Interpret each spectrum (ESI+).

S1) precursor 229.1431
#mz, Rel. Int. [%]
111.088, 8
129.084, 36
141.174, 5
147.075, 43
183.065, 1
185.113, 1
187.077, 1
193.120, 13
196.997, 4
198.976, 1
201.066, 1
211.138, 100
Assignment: Tentative composition C12H21O4+. This scan alone may not settle the call. Much of the strong signal is not assigned to this ion. Retention time: 18.8 min.

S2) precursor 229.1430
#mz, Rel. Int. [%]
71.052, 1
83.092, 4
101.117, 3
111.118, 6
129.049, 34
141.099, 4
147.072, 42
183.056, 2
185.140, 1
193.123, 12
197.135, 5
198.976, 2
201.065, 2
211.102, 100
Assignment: Tentative composition C12H21O4+. This scan alone may not settle the call. Much of the strong signal is not assigned to this ion. Retention time: 18.9 min.

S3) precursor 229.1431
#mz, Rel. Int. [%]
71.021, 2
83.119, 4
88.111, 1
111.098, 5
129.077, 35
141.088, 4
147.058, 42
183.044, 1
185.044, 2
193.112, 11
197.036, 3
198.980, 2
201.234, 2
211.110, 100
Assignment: Tentative composition C12H21O4+. This scan alone may not settle the call. Much of the strong signal is not assigned to this ion. Retention time: 18.9 min.

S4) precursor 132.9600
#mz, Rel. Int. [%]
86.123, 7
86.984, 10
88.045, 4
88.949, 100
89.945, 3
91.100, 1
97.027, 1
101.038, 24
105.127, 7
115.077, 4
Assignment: Likely inorganic or metal-containing ion. This scan alone may not settle the call. (p = 0.78). Retention time: 18.8 min.

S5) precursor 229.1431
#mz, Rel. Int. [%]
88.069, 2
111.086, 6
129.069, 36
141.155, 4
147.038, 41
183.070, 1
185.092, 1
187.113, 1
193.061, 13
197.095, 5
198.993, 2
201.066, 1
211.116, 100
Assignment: Tentative composition C12H21O4+. This scan alone may not settle the call. Much of the strong signal is not assigned to this ion. Retention time: 18.9 min.

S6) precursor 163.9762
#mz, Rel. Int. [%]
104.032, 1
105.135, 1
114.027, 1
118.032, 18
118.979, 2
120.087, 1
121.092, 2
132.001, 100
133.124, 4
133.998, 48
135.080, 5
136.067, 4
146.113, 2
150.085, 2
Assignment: Likely inorganic or metal-containing ion. This scan alone may not settle the call. (p = 0.78). Retention time: 18.8 min.

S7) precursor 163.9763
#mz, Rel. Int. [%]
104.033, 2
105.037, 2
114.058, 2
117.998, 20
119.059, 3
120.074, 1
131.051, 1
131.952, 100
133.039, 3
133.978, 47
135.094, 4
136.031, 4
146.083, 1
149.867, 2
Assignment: Likely inorganic or metal-containing ion. This scan alone may not settle the call. (p = 0.78). Retention time: 18.8 min.

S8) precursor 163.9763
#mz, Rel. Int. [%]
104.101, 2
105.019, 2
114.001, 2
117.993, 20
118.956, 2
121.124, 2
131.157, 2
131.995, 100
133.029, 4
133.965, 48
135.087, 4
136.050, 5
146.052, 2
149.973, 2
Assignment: Likely inorganic or metal-containing ion. This scan alone may not settle the call. (p = 0.77). Retention time: 18.8 min.

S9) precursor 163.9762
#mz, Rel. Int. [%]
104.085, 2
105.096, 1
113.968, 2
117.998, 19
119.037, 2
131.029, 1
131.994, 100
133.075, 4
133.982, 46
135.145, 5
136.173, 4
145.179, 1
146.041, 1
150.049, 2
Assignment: Likely inorganic or metal-containing ion. This scan alone may not settle the call. (p = 0.78). Retention time: 18.9 min.

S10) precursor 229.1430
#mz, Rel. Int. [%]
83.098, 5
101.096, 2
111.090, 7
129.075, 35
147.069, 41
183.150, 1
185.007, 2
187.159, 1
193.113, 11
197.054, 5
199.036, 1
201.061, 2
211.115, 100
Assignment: Composition C12H21O4+; not identified further. This scan alone may not settle the call. Much of the strong signal is not assigned to this ion. Retention time: 18.9 min.

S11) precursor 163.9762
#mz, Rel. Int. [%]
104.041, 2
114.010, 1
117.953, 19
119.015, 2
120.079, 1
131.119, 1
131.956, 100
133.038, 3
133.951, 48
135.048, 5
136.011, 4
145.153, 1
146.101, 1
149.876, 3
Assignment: Likely inorganic or metal-containing ion. This scan alone may not settle the call. (p = 0.74). Retention time: 18.8 min.

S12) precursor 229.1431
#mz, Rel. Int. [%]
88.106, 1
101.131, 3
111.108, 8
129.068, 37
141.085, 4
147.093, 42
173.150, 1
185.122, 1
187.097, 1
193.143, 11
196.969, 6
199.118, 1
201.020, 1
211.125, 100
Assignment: Tentative composition C12H21O4+. This scan alone may not settle the call. Much of the strong signal is not assigned to this ion. Retention time: 18.8 min.

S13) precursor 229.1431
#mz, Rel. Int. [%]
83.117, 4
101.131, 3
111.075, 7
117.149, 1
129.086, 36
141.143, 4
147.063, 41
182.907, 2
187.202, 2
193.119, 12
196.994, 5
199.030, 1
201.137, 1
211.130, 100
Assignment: C12H21O4+; most likely C12H20O4 as [M+H]+. No structure assigned. Retention time: 18.8 min.

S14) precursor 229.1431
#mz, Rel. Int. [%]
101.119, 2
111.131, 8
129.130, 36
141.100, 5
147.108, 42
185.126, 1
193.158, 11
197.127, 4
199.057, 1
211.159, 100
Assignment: Tentative composition C12H21O4+. This scan alone may not settle the call. Much of the strong signal is not assigned to this ion. Retention time: 18.8 min.

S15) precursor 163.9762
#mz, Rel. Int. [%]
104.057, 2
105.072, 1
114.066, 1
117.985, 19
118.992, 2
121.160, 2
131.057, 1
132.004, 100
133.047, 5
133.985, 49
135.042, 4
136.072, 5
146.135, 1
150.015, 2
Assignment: Likely inorganic or metal-containing ion. This scan alone may not settle the call. (p = 0.76). Retention time: 18.9 min.

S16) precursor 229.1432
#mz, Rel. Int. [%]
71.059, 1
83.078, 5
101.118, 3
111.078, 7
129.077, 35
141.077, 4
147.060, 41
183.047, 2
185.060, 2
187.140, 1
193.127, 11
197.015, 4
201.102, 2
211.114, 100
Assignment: Tentative composition C12H21O4+. This scan alone may not settle the call. Much of the strong signal is not assigned to this ion. Retention time: 18.8 min.

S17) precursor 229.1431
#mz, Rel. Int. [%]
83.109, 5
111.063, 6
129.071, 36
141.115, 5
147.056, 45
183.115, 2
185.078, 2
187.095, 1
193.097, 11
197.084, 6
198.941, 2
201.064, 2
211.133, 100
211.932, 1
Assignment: C12H21O4+; most likely C12H20O4 as [M+H]+. No structure assigned. This scan alone may not settle the call. (p = 0.72). Retention time: 18.7 min.
Annotated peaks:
129.071: C10H9+ loss of C2H12O4
211.133: C12H19O3+ loss of H2O

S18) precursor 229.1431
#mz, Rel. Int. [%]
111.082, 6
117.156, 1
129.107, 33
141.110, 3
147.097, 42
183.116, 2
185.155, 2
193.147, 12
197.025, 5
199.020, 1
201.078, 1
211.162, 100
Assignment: Tentative composition C12H21O4+. This scan alone may not settle the call. Much of the strong signal is not assigned to this ion. Retention time: 18.9 min.

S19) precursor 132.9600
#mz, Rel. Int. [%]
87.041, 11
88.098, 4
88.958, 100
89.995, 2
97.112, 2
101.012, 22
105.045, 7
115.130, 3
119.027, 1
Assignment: Likely inorganic or metal-containing ion. This scan alone may not settle the call. (p = 0.78). Retention time: 18.9 min.

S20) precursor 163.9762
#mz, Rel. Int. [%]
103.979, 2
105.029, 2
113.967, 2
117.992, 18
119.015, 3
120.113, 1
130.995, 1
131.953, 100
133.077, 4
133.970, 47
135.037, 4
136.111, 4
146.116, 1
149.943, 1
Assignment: Likely inorganic or metal-containing ion. This scan alone may not settle the call. (p = 0.67). Retention time: 18.9 min.

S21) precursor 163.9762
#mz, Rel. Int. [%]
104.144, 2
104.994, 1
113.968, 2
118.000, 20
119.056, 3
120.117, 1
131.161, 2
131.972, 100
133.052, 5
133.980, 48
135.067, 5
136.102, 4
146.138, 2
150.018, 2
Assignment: Likely inorganic or metal-containing ion. This scan alone may not settle the call. (p = 0.74). Retention time: 19.0 min.

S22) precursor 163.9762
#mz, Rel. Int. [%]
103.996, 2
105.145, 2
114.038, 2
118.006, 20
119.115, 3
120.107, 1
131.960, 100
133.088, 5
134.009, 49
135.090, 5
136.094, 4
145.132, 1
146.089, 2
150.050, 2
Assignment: Probably not a sample metabolite as such: iron adduct ion, FeC3H8O4+. This scan alone may not settle the call. (p = 0.87). Retention time: 18.9 min.

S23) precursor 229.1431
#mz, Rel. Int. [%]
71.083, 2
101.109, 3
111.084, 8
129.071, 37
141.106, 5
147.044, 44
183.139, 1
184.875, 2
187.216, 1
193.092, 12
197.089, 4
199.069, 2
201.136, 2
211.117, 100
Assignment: Tentative composition C12H21O4+. This scan alone may not settle the call. Much of the strong signal is not assigned to this ion. Retention time: 19.0 min.

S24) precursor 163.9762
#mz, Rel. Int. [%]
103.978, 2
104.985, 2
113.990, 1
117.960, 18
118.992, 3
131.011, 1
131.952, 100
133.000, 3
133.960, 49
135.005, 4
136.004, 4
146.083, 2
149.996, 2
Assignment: Likely inorganic or metal-containing ion. This scan alone may not settle the call. (p = 0.71). Retention time: 18.9 min.

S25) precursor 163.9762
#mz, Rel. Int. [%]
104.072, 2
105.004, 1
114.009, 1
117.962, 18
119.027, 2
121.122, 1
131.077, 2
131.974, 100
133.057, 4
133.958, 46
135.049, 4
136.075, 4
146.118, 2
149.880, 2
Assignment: Likely inorganic or metal-containing ion. This scan alone may not settle the call. (p = 0.77). Retention time: 18.7 min.

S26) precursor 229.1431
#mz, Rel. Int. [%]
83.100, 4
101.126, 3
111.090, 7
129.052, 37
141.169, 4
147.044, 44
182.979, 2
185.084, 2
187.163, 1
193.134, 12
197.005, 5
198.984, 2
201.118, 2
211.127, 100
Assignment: Tentative composition C12H21O4+. This scan alone may not settle the call. Much of the strong signal is not assigned to this ion. Retention time: 18.7 min.

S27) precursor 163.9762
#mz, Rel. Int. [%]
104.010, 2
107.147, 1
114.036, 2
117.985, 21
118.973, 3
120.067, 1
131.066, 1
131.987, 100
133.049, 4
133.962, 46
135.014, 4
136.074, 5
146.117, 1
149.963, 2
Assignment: Likely inorganic or metal-containing ion. This scan alone may not settle the call. (p = 0.72). Retention time: 18.8 min.

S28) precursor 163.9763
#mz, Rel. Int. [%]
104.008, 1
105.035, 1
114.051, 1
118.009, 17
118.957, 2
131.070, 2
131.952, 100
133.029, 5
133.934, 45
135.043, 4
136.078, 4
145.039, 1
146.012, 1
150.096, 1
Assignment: Likely inorganic or metal-containing ion. This scan alone may not settle the call. (p = 0.71). Retention time: 18.8 min.

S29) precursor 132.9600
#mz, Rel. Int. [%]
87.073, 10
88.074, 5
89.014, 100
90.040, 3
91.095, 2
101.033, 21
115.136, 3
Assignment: Likely inorganic or metal-containing ion. This scan alone may not settle the call. (p = 0.78). Retention time: 18.8 min.

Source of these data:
Organism: Homo sapiens
Mass spectrometer: LTQ Orbitrap Velos (Thermo Scientific)
Sample metadata: material: maternal plasma
Data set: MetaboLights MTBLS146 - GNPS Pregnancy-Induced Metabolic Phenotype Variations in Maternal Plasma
